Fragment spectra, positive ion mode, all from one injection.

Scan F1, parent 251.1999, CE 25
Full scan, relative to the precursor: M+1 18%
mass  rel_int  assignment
81.0703  342  C6H9+ loss of C10H18O2
93.0699  249  C7H9+ loss of C9H18O2
95.0857  273  C7H11+ loss of C9H16O2
97.0649  187  C6H9O+ loss of C10H18O
98.9839  206
107.0856  160  C8H11+ loss of C8H16O2
109.1016  219  C8H13+ loss of C8H14O2
119.0854  155  C9H11+ loss of C7H16O2
121.1011  210  C9H13+ loss of C7H14O2
127.1115  222  C8H15O+ loss of C8H12O
133.1013  179  C10H13+ loss of C6H14O2
135.1166  170  C10H15+ loss of C6H12O2
145.1007  170
147.1172  172  C11H15+ loss of C5H12O2
191.1788  180
215.1787  440
233.1894  393
251.2010  999  C16H27O2+ (precursor)
ID: Ion formula C16H27O2+; adduct and structure open. Observed at 21.2 min.

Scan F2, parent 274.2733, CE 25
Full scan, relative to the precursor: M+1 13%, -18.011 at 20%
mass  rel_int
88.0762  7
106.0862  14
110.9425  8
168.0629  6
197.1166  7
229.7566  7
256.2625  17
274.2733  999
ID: Ion formula C16H36NO2+; adduct and structure open. Observed at 21.2 min.

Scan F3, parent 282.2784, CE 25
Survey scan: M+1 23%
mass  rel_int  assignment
81.0701  105  C6H9+
83.0858  158  C6H11+ loss of C12H25NO
95.0856  78  C7H11+ loss of C11H25NO
97.1012  155  C7H13+ loss of C11H23NO
109.1009  78  C8H13+ loss of C10H23NO
111.1168  93  C8H15+ loss of C10H21NO
121.1014  77  C9H13+ loss of C9H23NO
125.0952  58
125.1319  69  C9H17+ loss of C9H19NO
128.1065  56  C7H14NO+ loss of C11H22
135.1168  67  C10H15+ loss of C8H21NO
139.8876  43
149.1324  63  C11H17+ loss of C7H19NO
163.1481  61
247.2410  181
265.2521  171  C18H33O+ loss of NH3
282.2782  999  C18H36NO+ (precursor)
ID: Ion formula C18H36NO+; adduct and structure open. Class: Fatty Acyls. Observed at 21.2 min.

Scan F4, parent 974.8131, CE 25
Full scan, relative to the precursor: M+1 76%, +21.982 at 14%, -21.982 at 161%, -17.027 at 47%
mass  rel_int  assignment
88.1122  946
102.1279  999
110.9150  369
260.2685  267
264.2701  389  C18H34N+
361.0383  312
603.7811  274
629.5458  305
746.2203  339
ID: Ion formula probably C63H108NO6+. Observed at 21.2 min.

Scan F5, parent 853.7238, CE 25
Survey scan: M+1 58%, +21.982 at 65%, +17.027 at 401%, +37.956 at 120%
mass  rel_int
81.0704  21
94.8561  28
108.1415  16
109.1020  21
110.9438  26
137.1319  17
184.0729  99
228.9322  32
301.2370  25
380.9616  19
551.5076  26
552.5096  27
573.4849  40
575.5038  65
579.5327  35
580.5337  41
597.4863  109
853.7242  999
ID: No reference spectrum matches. No confident formula. By mass alone: 109.1020 C8H13+, 81.0704 C6H9+. Observed at 21.2 min.

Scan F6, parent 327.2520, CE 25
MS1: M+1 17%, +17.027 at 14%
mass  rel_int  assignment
81.0701  317  C6H9+
83.0862  157  C6H11+
89.0597  411
95.0859  407  C7H11+
97.1011  274  C7H13+
98.9844  334
109.1012  405  C8H13+
123.1168  259  C9H15+
131.0511  151
133.0852  246
133.1008  177  C10H13+ loss of C9H22O4
138.0222  145
161.1310  175
174.9924  174
217.1938  247
271.2263  404  C16H31O3+ loss of C3H4O
301.2007  152
327.2536  999  C19H35O4+ (precursor)
ID: Ion formula probably C19H35O4+. Observed at 21.2 min.

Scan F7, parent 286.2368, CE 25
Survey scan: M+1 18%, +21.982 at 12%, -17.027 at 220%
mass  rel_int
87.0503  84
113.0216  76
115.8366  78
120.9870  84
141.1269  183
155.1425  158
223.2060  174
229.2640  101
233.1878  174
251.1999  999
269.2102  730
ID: Ion formula C16H32NO3+; adduct and structure open. A better scan would help confirm this. Observed at 21.2 min.

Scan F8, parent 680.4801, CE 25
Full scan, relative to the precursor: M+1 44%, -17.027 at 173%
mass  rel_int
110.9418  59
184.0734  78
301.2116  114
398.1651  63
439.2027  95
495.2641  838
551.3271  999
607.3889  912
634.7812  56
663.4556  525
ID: Ion formula C42H67NO4P+; adduct and structure open. This ion alone may not settle the call. Observed at 21.2 min.

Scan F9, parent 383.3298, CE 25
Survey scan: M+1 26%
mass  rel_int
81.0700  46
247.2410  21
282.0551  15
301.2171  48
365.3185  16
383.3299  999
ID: Ion formula probably C27H43O+. Observed at 21.3 min.

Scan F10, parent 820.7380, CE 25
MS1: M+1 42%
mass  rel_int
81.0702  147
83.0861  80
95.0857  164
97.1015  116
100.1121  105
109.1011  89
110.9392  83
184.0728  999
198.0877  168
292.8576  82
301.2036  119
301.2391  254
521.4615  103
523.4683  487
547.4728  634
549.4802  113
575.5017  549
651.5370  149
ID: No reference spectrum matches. No confident formula. By mass alone: 109.1011 C8H13+, 100.1121 C6H14N+, 97.1015 C7H13+, 95.0857 C7H11+, 83.0861 C6H11+, 81.0702 C6H9+. Observed at 21.3 min.

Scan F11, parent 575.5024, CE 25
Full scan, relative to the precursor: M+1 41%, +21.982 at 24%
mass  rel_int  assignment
81.0704  238  C6H9+
83.0858  80  C6H11+
85.1015  86  C6H13+
91.0550  32  C7H7+
95.0859  298  C7H11+
97.1013  60  C7H13+
107.0857  34  C8H11+
109.1010  155  C8H13+
121.1011  36  C9H13+
123.1166  117  C9H15+
135.1168  46  C10H15+
137.1317  46
163.1482  40  C12H19+
239.2371  49  C16H31O+
263.2359  76
313.2721  30
319.2660  32
575.5031  999  C37H67O4+ (precursor)
ID: C37H67O4+; most likely C37H68O5 as [M+H-H2O]+. No structure assigned. Class: Glycerolipids. A better scan would help confirm this. Observed at 21.3 min.

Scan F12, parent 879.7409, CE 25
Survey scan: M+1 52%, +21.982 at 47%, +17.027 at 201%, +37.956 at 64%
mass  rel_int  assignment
81.0704  18  C6H9+
95.0857  27  C7H11+
97.1016  10  C7H13+
109.1016  17  C8H13+
184.0735  11  C9H12O4+•
301.2240  15
575.4995  27  C35H68NaO4+
577.5175  55  C35H70NaO4+
578.5216  60
579.5306  41
580.5367  60
597.4854  51  C37H66NaO4+
599.5018  43  C37H68NaO4+
601.5154  33  C37H70NaO4+
605.5518  24
606.5554  45
623.5013  65  C39H68NaO4+
879.7380  999  C55H100NaO6+ (precursor)
ID: C55H100NaO6+; most likely C55H100O6 as [M+Na]+. No structure assigned. Class: Glycerolipids. A better scan would help confirm this. Observed at 21.3 min.

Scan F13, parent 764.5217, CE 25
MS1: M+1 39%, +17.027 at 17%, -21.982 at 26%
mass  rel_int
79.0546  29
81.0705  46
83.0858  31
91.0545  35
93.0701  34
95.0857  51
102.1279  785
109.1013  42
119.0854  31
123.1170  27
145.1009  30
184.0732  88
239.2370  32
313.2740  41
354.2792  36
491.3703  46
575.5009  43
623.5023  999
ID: Ion formula C43H75NO8P+; adduct and structure open. Observed at 21.3 min.

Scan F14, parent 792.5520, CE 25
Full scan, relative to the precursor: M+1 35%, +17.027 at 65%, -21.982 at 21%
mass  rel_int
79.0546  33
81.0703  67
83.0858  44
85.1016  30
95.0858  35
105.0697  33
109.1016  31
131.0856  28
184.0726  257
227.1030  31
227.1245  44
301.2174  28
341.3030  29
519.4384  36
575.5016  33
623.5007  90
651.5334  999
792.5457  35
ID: Ion formula C45H79NO8P+; adduct and structure open. Observed at 21.3 min.

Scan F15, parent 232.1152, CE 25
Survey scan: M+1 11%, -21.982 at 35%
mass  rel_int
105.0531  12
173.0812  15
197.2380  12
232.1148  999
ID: Ion formula probably C8H19NNaO5+. This ion alone may not settle the call. Observed at 21.3 min.

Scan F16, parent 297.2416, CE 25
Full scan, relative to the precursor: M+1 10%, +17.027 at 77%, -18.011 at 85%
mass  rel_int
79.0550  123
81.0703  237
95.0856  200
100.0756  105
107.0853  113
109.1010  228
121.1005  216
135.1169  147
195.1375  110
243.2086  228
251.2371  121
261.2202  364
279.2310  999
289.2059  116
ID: Ion formula C18H33O3+; adduct and structure open. A better scan would help confirm this. Observed at 21.3 min.

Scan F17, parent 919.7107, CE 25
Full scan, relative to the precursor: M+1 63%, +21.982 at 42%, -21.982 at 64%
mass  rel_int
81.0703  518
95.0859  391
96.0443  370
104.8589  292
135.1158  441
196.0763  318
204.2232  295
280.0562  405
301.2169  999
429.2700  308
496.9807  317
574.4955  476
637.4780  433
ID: Ion formula probably C55H101KNaO6+. This ion alone may not settle the call. Observed at 21.4 min.

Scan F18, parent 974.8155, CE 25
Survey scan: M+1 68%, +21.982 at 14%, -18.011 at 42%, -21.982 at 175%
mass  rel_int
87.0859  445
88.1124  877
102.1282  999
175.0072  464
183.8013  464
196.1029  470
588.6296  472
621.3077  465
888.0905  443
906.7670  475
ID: Ion formula probably C63H108NO6+. Observed at 21.4 min.

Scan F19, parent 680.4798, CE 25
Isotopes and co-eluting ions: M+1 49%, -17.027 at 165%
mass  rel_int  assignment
77.9549  59
90.1201  54
110.9394  60
184.0732  165  C5H15NO4P+
228.1749  108  C16H22N+
411.0634  65
439.2027  136  C26H32O4P+
495.1927  89
495.2660  999  C30H40O4P+ loss of C12H27N
537.7084  65
551.3286  998  C34H48O4P+ loss of C8H19N
607.3915  951  C38H56O4P+ loss of C4H11N
663.4509  551
ID: [M+NH4]+ of C42H63O4P; probably Tris(2,4-di-tert-butylphenyl)phosphate, CC(C)(C)c1ccc(OP(=O)(Oc2ccc(C(C)(C)C)cc2C(C)(C)C)Oc2ccc(C(C)(C)C)cc2C(C)(C)C)c(C(C)(C)C)c1 or a near isomer. Class: Organic phosphoric acids and derivatives. Observed at 21.4 min.
Candidates for C42H63O4P [M+NH4]+, with the chance of each: 0.36 Tris(2,4-di-tert-butylphenyl)phosphate, CC(C)(C)c1ccc(OP(=O)(Oc2ccc(C(C)(C)C)cc2C(C)(C)C)Oc2ccc(C(C)(C)C)cc2C(C)(C)C)c(C(C)(C)C)c1; 0.04 tris(3,5-ditert-butylphenyl) phosphate, CC(C)(C)c1cc(OP(=O)(Oc2cc(C(C)(C)C)cc(C(C)(C)C)c2)Oc2cc(C(C)(C)C)cc(C(C)(C)C)c2)cc(C(C)(C)C)c1; 0.60 none of these

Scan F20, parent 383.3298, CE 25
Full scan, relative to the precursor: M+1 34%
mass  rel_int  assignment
81.0703  42  C6H9+
95.0863  20  C7H11+
135.1165  21  C10H15+
247.2429  15  C18H31+ loss of C9H12O
301.2280  52
331.1689  13
336.8938  27
383.3297  999  C27H43O+ (precursor)
ID: Ion formula probably C27H43O+. A better scan would help confirm this. Observed at 21.4 min.
Candidates, with the chance of each: 0.31 3,5-cholestadien-7-one, CC(C)CCCC(C)C1CCC2C3C(=O)C=C4C=CCCC4(C)C3CCC12C as [M+H]+; 0.10 CC(C)CCCC(C)C1CCC2C3C(C=O)=C4C=CCCC4(C)C3CCC12C as [M+H]+; 0.07 7-Oxocholesterol, CC(C)CCCC(C)C1CCC2C3C(=O)C=C4CC(O)CCC4(C)C3CCC12C as [M+H-H2O]+; 0.52 none of these

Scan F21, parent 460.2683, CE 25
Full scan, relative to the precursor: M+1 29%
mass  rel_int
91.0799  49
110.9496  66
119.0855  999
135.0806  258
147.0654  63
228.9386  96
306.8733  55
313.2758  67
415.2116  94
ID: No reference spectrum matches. Candidate ion formulas, none certain: C26H38NO6+, score 0.80. If C26H38NO6+: fragment formulas: 415.2116 C24H31O6+, 147.0654 C6H11O4+, 135.0806 C9H11O+, 119.0855 C9H11+. Observed at 21.4 min.

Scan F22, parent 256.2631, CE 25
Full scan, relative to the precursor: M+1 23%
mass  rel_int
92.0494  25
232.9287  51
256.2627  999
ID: Ion formula probably C16H34NO+. This ion alone may not settle the call. Observed at 21.4 min.

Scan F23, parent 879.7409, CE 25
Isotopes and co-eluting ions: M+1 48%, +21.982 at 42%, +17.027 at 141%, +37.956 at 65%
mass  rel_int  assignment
81.0704  15  C6H9+
83.0861  13  C6H11+
95.0861  22  C7H11+
109.1015  17  C8H13+
219.9252  12
301.2386  19  C17H33O4+
575.4996  29  C35H68NaO4+
577.5158  51  C35H70NaO4+
578.5200  55
579.5267  30
580.5383  47
597.4864  50
599.4998  46  C37H68NaO4+
601.5192  36
605.5477  16  C37H74NaO4+
606.5552  36
623.5001  76  C39H68NaO4+
879.7383  999  C55H100NaO6+ (precursor)
ID: C55H100NaO6+; most likely C55H100O6 as [M+Na]+. No structure assigned. Class: Glycerolipids. A better scan would help confirm this. Observed at 21.4 min.

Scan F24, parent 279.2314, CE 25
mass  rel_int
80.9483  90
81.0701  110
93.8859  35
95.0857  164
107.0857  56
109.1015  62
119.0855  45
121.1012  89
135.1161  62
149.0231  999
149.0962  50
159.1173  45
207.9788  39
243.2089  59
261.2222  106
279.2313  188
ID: Ion formula C18H31O2+; adduct and structure open. The spectrum may be mixed. Observed at 21.4 min.

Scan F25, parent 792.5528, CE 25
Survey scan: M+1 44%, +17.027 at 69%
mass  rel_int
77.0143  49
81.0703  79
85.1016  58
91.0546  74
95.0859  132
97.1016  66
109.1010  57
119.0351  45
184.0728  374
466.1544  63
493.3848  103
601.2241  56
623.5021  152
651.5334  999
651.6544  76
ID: Ion formula C45H79NO8P+; adduct and structure open. Observed at 21.4 min.

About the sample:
Sample origin: Mus musculus
Acquired on: Thermo Q Exactive Plus Orbitrap
This injection: treatment: 24 h fasting then N-acetylcysteine; material: liver; genotype: wild type; time: 3 h NAC; method: positive mode, reversed phase C18; chromatography: Reversed phase; ACQUITY UPLC CSH C18 (100 x 2.1mm,1.7um)
Data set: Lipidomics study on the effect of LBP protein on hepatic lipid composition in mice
